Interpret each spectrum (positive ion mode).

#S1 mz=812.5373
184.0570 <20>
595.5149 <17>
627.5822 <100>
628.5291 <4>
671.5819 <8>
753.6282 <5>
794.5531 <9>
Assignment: Tentative composition C44H79NO10P+. This scan alone may not settle the call. (p = 0.80). Retention 2069 s.
Peak assignments: 628.5291 = C40H70NO4+

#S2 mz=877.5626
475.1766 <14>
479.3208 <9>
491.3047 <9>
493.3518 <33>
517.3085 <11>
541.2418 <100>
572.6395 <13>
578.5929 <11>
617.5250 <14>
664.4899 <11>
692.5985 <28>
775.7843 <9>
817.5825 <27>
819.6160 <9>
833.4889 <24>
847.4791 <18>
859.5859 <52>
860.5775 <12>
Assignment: Tentative composition C48H82N2O10P+. Another ion of the same compound would help confirm this. (p = 0.57). Retention 2098 s.
Peak assignments: 541.2418 = C26H40NO9P+• | 491.3047 = C20H48N2O9P+

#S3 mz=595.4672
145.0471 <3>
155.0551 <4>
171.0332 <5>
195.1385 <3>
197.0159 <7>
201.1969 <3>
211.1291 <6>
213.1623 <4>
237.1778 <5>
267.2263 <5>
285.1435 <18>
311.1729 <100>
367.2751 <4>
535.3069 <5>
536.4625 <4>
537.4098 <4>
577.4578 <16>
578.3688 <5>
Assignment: The ion is C39H63O4+. This scan alone may not settle the call. Much of the strong signal is not assigned to this ion. Retention 2071 s.

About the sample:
Species: Mus musculus
Material: lung
Method: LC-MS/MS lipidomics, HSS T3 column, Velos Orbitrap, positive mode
Strain: C57BL/6J
Title: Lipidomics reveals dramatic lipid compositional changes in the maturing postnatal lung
